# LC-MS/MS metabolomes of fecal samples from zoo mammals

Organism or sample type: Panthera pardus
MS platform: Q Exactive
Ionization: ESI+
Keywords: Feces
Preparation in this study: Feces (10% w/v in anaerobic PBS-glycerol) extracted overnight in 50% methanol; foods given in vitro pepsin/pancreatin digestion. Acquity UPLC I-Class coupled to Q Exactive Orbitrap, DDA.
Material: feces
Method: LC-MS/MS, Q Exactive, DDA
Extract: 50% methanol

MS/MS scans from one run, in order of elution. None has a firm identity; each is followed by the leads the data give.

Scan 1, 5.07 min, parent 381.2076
81.070 9 C6H9+
95.085 22 C7H11+
97.101 4 C7H13+
105.070 6 C8H9+
107.085 9 C8H11+
109.101 7 C8H13+
119.086 6 C9H11+
121.101 12 C9H13+
123.117 11 C9H15+
131.085 5 C10H11+
133.101 17 C10H13+
135.117 15 C10H15+
145.101 12 C11H13+
147.117 8 C11H15+
149.132 16 C11H17+
159.117 7 C12H15+
161.132 9 C12H17+
163.148 8 C12H19+
173.132 7 C13H17+
175.148 14 C13H19+
177.164 4 C13H21+
187.148 15 C14H19+
189.164 100 C14H21+
201.163 5 C15H21+
213.164 5 C16H21+
283.242 83 C21H31+
301.252 6 C21H33O+
381.210 31 C21H33O4S+ (precursor)
Which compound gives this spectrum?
Ion formula probably C21H33O4S+. Likely class: Steroids and steroid derivatives.

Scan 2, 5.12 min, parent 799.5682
107.086 2
119.085 2
121.101 1
133.101 2
145.101 2
147.117 3
159.117 4
161.132 2
199.148 2
207.138 1
209.132 3
211.148 3
213.163 4 C16H21+
221.154 2
227.144 3
227.180 2
229.159 2
235.170 2
241.195 2
245.153 8 C16H21O2+
247.169 8 C16H23O2+
259.169 4
261.185 3
273.183 2
319.241 7 C24H31+
337.252 10 C24H33O+
355.263 100 C24H35O2+
373.273 22 C24H37O3+
Annotation?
Ion formula probably C48H79O9+. Another ion of the same compound would help confirm this.

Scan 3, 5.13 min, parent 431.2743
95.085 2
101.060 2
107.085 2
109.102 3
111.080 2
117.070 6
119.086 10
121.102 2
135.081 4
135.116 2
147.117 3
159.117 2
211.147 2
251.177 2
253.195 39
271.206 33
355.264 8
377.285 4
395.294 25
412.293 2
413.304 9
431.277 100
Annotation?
Ion formula probably C24H40NaO5+. Another ion of the same compound would help confirm this.

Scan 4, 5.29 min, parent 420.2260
124.075 1
130.065 28 C9H8N+
166.086 47 C9H12NO2+
171.138 1
180.102 14 C10H14NO2+
273.159 1
291.170 3
295.144 100 C18H19N2O2+
303.170 1
Annotation?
Ion formula probably C25H30N3O3+.

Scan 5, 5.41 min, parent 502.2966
95.085 26 C7H11+
107.086 13 C8H11+
121.101 12 C9H13+
126.022 50 C2H8NO3S+
133.101 13 C10H13+
135.117 15 C10H15+
145.101 24 C11H13+
147.117 17 C11H15+
159.117 31 C12H15+
171.117 13 C13H15+
173.133 13 C13H17+
187.149 14 C14H19+
199.148 18 C15H19+
211.148 12 C16H19+
213.164 23 C16H21+
215.179 13 C16H23+
227.180 13 C17H23+
239.179 12 C18H23+
248.095 16 C10H18NO4S+
253.195 100 C19H25+
255.210 48 C19H27+
267.211 14 C20H27+
281.225 70 C21H29+
282.234 15 C21H30+•
321.258 36 C24H33+
349.288 17 C26H37+
377.285 33
502.298 27 C29H44NO4S+ (precursor)
What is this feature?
Ion formula probably C29H44NO4S+. May be an in-source fragment.

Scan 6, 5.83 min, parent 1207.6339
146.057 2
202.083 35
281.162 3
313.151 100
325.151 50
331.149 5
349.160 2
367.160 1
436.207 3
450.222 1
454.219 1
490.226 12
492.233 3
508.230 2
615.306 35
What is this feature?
Ion formula probably C66H88N8NaO12+.
Possible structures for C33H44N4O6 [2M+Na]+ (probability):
Urobilinogen, CCC1=C(C)C(Cc2[nH]c(Cc3[nH]c(CC4NC(=O)C(C)=C4CC)c(C)c3CCC(=O)O)c(CCC(=O)O)c2C)NC1=O (0.30)
not listed (0.70)

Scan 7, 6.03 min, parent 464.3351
81.070 10 C6H9+
90.055 100 C3H8NO2+
95.086 8 C7H11+
107.086 10 C8H11+
109.101 10 C8H13+
121.101 9 C9H13+
133.101 7 C10H13+
135.117 11 C10H15+
147.117 9 C11H15+
149.133 10 C11H17+
161.133 12 C12H17+
163.148 8 C12H19+
172.097 18 C8H14NO3+
173.133 7 C13H17+
175.148 7 C13H19+
199.148 8 C15H19+
201.164 12 C15H21+
211.148 10 C16H19+
213.163 9 C16H21+
215.179 27 C16H23+
225.164 8 C17H21+
229.158 14 C16H21O+
229.195 10 C17H25+
239.180 7 C18H23+
243.209 8
321.257 46 C24H33+
339.268 67 C24H35O+
428.315 57 C27H42NO3+
Best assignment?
Likely Ala-DCA, CC(NC(=O)CCC(C)C1CCC2C3CCC4CC(O)CCC4(C)C3CC(O)C12C)C(=O)O or a close isomer (C27H45NO5, [M+H]+).

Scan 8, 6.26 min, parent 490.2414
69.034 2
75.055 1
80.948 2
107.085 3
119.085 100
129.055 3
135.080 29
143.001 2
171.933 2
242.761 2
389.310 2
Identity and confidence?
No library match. Tentative formulas, best first: C26H36NO8+ (71% of fragment height). Under C26H36NO8+: main product ions: 135.080 C9H11O+, 119.085 C9H11+.

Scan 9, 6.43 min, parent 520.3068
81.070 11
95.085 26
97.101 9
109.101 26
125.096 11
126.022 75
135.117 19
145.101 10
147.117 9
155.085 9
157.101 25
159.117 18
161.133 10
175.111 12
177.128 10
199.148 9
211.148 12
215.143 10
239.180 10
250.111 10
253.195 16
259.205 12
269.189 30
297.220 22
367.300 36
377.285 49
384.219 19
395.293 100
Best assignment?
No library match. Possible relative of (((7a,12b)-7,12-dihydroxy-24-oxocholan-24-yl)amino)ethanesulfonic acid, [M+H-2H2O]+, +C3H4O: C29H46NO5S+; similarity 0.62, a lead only. Tentative formulas, best first: C29H46NO5S+ (95% of fragment height). Under C29H46NO5S+: assigned ions: 395.293 C27H39O2+, 384.219 C20H34NO4S+, 377.285 C27H37O+, 367.300 C26H39O+, 269.189 C19H25O+, 259.205 C18H27O+, 253.195 C19H25+, 250.111 C10H20NO4S+, 239.180 C18H23+, 215.143 C15H19O+, 211.148 C16H19+, 199.148 C15H19+, 177.128 C12H17O+, 175.111 C12H15O+, 161.133 C12H17+, 159.117 C12H15+, 157.101 C12H13+, 155.085 C12H11+, 147.117 C11H15+, 145.101 C11H13+, 135.117 C10H15+, 126.022 C2H8NO3S+, 125.096 C8H13O+, 109.101 C8H13+, 97.101 C7H13+, 95.085 C7H11+, 81.070 C6H9+.

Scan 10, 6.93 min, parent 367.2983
81.070 8 C6H9+
113.096 45 C7H13O+
119.086 6 C9H11+
131.086 6 C10H11+
133.101 9 C10H13+
135.117 7 C10H15+
137.069 9
145.102 7 C11H13+
147.117 9 C11H15+
159.117 9 C12H15+
161.133 15 C12H17+
173.133 8 C13H17+
175.148 8 C13H19+
183.117 6 C14H15+
187.148 20 C14H19+
199.148 6 C15H19+
201.164 8 C15H21+
213.163 21 C16H21+
227.179 8 C17H23+
239.179 28 C18H23+
241.195 8 C18H25+
251.179 9 C19H23+
255.211 10 C19H27+
279.213 7
295.241 33 C22H31+
327.077 100
349.289 60 C26H37+
367.297 56 C26H39O+ (precursor)
Identity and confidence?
Composition C26H39O+; not identified further.

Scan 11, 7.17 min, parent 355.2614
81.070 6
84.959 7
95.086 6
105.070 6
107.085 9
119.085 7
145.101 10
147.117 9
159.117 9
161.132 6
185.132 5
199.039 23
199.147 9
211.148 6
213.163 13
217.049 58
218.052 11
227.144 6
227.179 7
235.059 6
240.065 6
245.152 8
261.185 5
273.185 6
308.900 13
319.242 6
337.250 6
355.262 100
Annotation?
C24H35O2+; most likely C24H38O4 as [M+H-2H2O]+. No structure assigned.

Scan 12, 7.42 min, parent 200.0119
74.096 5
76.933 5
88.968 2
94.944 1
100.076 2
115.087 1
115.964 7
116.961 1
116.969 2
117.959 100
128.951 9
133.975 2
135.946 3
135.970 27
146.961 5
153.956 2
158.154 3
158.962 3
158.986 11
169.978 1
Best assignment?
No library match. Tentative formulas, best first: C6H6N3O3S+ (30% of fragment height).

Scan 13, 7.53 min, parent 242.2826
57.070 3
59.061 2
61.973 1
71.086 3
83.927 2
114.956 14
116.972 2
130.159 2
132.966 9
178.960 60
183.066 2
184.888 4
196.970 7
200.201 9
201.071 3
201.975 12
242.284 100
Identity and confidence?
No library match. No confident formula. By mass alone: 71.086 C5H11+, 57.070 C4H9+.

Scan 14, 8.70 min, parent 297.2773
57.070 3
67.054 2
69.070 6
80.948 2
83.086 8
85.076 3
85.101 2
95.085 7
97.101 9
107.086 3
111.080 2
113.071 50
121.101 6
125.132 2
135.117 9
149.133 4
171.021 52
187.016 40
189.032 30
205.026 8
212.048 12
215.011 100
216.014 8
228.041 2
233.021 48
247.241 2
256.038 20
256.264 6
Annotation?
Composition C19H37O2+; not identified further. This scan alone may not settle the call. Much of the strong signal is not assigned to this ion.

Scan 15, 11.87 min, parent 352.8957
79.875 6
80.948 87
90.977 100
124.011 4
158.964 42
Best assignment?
Likely inorganic or metal-containing ion.
